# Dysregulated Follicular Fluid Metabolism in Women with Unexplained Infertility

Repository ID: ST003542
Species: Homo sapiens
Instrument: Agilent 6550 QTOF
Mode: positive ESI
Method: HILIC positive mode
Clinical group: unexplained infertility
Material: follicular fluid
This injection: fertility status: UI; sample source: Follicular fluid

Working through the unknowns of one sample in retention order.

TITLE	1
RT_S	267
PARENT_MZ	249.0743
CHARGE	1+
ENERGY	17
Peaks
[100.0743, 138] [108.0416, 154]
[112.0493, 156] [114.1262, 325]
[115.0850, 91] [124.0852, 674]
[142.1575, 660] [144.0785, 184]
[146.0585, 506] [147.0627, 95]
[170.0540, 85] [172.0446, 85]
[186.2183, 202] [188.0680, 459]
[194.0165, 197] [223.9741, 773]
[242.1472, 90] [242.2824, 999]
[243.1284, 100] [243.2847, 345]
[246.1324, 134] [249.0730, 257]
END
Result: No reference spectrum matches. No confident formula. Fragments with one fitting formula: 170.0540 C6H8N3O3+, 124.0852 C6H10N3+, 115.0850 C5H11N2O+, 112.0493 C4H6N3O+.

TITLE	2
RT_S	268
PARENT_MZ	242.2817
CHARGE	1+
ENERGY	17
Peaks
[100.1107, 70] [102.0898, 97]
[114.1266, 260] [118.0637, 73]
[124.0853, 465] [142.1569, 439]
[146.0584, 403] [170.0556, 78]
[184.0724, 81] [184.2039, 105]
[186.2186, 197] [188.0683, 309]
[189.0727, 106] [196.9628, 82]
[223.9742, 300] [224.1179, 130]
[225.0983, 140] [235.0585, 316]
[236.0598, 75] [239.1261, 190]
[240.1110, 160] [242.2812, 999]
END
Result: Best ion formula, uncertain: C16H36N+. A better scan would help confirm this. Some main peaks are unassigned, so the spectrum may be mixed.

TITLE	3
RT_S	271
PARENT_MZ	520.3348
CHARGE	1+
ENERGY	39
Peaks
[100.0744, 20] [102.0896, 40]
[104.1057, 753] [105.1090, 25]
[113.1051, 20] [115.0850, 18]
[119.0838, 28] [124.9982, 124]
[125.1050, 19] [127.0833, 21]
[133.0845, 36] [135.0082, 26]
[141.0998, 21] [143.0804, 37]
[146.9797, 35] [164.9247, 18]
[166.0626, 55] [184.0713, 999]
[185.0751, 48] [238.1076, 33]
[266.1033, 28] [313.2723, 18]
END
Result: Peaks explained: 184.0713 C5H15NO4P+, 124.9982 C2H6O4P+, 104.1057 C5H14NO+. Likely formula C26H50NO7P ([M+H]+, ion C26H51NO7P+). Class: Glycerophospholipids.

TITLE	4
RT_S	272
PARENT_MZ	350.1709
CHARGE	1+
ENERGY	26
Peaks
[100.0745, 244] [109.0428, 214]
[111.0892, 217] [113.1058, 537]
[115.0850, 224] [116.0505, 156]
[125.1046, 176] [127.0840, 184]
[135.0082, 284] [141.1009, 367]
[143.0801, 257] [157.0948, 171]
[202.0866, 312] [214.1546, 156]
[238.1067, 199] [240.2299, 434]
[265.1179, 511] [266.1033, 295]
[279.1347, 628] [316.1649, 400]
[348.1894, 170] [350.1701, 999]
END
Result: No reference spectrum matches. No confident formula. Fragments with one fitting formula: 143.0801 C6H11N2O2+, 115.0850 C5H11N2O+, 113.1058 C6H13N2+.

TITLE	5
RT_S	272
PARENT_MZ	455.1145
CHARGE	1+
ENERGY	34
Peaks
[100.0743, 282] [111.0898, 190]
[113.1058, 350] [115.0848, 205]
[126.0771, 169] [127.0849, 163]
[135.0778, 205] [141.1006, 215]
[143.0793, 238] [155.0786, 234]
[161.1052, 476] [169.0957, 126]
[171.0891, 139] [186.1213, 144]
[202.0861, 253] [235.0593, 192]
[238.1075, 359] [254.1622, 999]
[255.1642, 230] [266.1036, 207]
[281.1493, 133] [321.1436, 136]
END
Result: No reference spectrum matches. No confident formula. Fragments with one fitting formula: 161.1052 C10H13N2+, 115.0848 C5H11N2O+, 113.1058 C6H13N2+, 111.0898 C6H11N2+.

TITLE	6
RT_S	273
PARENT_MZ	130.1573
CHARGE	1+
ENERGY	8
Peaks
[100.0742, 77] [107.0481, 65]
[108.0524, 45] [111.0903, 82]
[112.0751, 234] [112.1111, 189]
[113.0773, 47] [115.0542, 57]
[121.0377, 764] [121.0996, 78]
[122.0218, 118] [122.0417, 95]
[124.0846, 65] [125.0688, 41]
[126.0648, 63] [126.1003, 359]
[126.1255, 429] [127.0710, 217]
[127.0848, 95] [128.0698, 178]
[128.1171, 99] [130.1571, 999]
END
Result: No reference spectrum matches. No confident formula.

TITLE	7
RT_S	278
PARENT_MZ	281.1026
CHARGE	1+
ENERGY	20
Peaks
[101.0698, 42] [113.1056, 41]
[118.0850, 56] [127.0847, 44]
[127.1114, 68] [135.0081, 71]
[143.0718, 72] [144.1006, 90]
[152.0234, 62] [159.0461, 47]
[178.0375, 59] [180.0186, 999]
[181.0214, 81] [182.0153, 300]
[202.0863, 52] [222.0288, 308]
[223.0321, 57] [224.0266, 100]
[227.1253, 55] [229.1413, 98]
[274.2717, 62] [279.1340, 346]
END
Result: Assigned ions: 222.0288 C11H9ClNO2+, 180.0186 C9H7ClNO+, 144.1006 C7H14NO2+. Best ion formula, uncertain: C14H18ClN2O2+.

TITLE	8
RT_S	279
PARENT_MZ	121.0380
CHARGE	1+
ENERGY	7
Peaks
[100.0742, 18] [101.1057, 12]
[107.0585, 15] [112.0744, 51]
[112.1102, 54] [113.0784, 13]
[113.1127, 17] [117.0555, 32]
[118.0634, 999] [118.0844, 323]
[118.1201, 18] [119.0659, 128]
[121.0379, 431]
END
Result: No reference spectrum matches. No confident formula.

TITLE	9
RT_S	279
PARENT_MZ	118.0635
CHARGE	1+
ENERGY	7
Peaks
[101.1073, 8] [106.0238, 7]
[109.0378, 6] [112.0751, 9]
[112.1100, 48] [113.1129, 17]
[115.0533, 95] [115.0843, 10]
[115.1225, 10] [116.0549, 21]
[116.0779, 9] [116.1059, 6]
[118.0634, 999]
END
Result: Best ion formula, uncertain: C8H8N+. May be an in-source fragment.

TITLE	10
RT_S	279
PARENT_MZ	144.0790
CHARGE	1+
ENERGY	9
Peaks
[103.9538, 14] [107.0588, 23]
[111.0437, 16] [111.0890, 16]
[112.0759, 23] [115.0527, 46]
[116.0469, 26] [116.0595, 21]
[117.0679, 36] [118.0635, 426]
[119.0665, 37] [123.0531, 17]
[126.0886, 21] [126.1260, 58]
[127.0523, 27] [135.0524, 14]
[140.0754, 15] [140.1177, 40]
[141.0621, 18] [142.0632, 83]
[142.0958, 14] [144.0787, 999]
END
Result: Main product ions: 127.0523 C10H7+, 118.0635 C8H8N+, 115.0527 C9H7+. Best ion formula, uncertain: C10H10N+.

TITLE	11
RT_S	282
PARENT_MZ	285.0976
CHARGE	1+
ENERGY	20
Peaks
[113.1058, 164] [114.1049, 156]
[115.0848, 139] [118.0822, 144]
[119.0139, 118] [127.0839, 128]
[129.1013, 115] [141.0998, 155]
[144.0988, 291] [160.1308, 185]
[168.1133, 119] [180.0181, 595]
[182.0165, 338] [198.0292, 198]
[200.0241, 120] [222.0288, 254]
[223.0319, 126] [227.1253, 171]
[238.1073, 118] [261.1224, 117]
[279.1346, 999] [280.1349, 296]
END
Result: Ion formula C14H18KN2O2+; adduct and structure open. This ion alone may not settle the call. Some main peaks are unassigned, so the spectrum may be mixed.

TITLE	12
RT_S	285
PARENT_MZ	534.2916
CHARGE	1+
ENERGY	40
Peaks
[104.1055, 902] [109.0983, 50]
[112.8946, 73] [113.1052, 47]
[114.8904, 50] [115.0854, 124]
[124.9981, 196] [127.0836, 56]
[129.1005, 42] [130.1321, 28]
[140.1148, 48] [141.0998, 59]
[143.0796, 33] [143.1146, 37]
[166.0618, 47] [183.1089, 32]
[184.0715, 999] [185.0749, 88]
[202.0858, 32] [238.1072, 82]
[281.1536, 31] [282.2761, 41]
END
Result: Assigned ions: 282.2761 C18H36NO+, 104.1055 C5H14NO+. Tentatively the lipid LPC 16:0 (C24H50NO7P, [M+K]+).

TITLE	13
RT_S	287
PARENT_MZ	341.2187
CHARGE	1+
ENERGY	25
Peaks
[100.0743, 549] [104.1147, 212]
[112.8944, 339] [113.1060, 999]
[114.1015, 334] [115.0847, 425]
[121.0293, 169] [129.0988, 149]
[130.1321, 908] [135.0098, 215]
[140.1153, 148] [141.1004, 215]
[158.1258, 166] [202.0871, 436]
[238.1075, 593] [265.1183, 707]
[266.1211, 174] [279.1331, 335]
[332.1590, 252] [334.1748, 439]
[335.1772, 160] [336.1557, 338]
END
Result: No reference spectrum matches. No confident formula. Fragments with one fitting formula: 130.1321 C6H16N3+, 115.0847 C5H11N2O+, 114.1015 C5H12N3+, 113.1060 C6H13N2+.

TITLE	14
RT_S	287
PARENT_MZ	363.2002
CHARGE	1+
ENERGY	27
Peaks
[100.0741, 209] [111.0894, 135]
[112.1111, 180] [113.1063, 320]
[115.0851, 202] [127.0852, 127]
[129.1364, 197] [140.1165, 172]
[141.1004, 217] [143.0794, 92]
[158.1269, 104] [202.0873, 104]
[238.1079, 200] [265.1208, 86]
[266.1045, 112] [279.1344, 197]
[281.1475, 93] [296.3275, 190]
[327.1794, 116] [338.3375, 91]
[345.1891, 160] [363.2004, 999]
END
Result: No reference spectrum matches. No confident formula. Precursor loses H2O to 345.1891, 2 H2O to 327.1794. Fragments with one fitting formula: 158.1269 C7H16N3O+, 143.0794 C6H11N2O2+, 140.1165 C7H14N3+, 115.0851 C5H11N2O+, 113.1063 C6H13N2+, 112.1111 C7H14N+.

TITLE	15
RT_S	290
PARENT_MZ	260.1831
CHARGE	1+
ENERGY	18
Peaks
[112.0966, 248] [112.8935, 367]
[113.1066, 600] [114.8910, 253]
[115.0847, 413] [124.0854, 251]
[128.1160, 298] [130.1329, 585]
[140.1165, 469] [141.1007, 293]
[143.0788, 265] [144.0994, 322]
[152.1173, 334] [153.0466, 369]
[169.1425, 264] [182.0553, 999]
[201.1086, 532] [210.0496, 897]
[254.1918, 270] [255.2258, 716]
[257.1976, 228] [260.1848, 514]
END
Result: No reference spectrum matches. No confident formula. Fragments with one fitting formula: 140.1165 C7H14N3+, 130.1329 C6H16N3+, 124.0854 C6H10N3+, 113.1066 C6H13N2+.

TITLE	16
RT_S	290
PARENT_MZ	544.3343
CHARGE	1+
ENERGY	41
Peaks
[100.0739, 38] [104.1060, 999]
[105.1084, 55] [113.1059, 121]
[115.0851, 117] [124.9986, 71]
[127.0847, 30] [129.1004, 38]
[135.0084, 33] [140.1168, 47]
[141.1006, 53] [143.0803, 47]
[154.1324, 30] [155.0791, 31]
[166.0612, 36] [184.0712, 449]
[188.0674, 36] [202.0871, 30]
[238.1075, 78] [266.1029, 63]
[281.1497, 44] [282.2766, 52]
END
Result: Probably LPC 18:1, C26H52NO7P, as [M+Na]+. This ion alone may not settle the call.

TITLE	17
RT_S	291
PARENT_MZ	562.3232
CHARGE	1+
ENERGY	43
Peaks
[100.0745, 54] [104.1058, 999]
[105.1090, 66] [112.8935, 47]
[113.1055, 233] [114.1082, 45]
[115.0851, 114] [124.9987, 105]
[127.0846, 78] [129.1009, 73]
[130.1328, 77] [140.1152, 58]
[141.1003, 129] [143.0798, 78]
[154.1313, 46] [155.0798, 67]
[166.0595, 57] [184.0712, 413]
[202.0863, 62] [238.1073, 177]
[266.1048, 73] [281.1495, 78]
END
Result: Tentatively the lipid LPC 18:0 (C26H54NO7P, [M+K]+). This ion alone may not settle the call.

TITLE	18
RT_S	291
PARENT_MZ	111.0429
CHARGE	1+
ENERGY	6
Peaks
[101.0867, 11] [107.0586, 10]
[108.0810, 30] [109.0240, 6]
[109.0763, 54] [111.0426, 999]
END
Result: Best ion formula, uncertain: C6H7O2+. May be an in-source fragment.

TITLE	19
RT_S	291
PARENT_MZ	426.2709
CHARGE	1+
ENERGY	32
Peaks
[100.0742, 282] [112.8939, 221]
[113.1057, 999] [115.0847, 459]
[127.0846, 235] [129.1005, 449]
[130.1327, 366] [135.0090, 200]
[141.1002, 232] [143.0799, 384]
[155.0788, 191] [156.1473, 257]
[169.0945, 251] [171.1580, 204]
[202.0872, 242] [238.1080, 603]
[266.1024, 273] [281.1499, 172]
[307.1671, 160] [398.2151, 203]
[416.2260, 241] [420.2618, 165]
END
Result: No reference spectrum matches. No confident formula. Fragments with one fitting formula: 156.1473 C8H18N3+, 143.0799 C6H11N2O2+, 130.1327 C6H16N3+, 115.0847 C5H11N2O+, 113.1057 C6H13N2+.

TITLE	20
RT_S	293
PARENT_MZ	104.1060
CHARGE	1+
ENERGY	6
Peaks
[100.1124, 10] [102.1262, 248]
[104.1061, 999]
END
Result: Ion formula C5H14NO+; adduct and structure open. May be an in-source fragment.

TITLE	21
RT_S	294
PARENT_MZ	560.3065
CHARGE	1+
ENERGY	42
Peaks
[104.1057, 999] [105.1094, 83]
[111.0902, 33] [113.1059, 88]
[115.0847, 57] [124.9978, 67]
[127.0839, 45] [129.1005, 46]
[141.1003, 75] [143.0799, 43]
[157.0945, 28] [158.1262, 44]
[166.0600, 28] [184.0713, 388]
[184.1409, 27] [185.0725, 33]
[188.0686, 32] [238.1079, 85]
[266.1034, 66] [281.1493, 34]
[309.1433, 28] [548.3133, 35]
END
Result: Tentatively the lipid LPC 18:1 (C26H52NO7P, [M+K]+). This ion alone may not settle the call.

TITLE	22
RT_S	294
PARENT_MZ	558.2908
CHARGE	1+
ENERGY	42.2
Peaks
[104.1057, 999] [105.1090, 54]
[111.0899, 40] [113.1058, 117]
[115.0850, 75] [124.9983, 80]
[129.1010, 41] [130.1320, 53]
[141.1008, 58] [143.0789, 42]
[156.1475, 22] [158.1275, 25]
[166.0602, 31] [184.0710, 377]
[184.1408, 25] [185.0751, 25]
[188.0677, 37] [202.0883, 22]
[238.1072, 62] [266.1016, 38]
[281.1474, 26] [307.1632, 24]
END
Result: Best ion formula, uncertain: C26H50KNO7P+.
